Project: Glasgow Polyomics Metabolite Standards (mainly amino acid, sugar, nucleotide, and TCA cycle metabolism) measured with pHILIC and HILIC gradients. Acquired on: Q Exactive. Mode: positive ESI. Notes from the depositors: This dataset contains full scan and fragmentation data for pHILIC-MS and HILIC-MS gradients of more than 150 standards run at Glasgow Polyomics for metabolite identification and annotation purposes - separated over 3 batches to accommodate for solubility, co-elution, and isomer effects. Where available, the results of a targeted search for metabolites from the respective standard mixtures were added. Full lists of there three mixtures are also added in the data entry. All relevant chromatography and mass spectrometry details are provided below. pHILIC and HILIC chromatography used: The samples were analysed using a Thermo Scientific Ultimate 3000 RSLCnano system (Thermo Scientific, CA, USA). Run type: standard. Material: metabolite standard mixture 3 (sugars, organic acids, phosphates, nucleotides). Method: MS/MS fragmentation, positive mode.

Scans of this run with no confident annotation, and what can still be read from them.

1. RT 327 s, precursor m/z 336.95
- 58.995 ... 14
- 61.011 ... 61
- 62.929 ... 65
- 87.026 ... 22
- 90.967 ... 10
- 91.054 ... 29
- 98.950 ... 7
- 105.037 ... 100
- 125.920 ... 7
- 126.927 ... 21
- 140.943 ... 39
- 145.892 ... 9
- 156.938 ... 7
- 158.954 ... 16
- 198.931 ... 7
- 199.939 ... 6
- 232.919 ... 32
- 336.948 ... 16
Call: Reads as inorganic or metal-containing ion.

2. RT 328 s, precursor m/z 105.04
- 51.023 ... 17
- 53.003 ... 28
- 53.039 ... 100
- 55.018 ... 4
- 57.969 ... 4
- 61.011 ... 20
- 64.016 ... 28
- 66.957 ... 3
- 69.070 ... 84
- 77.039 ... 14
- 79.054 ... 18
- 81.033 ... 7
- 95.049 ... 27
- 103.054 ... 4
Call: No annotation.

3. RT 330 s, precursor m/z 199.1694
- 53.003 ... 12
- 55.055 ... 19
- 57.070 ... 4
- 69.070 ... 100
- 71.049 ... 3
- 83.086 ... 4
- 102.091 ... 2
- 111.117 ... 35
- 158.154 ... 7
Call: By mass alone: 158.154 C9H20NO+, 111.117 C8H15+, 69.070 C5H9+, 55.055 C4H7+.

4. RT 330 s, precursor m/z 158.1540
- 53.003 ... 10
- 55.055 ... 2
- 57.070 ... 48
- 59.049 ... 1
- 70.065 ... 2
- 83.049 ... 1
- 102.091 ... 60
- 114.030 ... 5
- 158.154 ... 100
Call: By mass alone: 102.091 C5H12NO+, 57.070 C4H9+.

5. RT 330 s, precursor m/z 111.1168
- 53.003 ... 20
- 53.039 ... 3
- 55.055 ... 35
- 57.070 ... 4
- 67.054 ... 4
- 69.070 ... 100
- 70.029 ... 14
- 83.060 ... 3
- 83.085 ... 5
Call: By mass alone: 69.070 C5H9+, 55.055 C4H7+.

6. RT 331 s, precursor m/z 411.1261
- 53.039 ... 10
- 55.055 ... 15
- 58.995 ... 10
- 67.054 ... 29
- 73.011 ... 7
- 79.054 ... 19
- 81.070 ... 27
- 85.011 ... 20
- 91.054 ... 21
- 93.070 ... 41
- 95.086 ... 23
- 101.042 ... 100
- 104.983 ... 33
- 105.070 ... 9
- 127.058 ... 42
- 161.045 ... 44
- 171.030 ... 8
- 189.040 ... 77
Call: By mass alone: 161.045 C7H5N4O+, 105.070 C8H9+, 95.086 C7H11+, 93.070 C7H9+, 91.054 C7H7+, 81.070 C6H9+, 79.054 C6H7+, 67.054 C5H7+, 55.055 C4H7+, 53.039 C4H5+. Commonly read as 91.054 (benzyl or tropylium), though other structures fit.

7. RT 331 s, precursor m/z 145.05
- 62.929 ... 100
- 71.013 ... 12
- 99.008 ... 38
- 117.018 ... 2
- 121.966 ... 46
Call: By mass alone: 99.008 C4H3O3+, 71.013 C3H3O2+.

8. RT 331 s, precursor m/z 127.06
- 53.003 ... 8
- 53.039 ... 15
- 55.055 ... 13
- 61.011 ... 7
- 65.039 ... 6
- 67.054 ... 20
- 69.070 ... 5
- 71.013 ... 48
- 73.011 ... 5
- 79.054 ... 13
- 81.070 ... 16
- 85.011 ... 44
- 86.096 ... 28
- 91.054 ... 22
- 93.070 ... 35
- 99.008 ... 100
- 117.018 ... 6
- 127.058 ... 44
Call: By mass alone: 53.039 C4H5+.
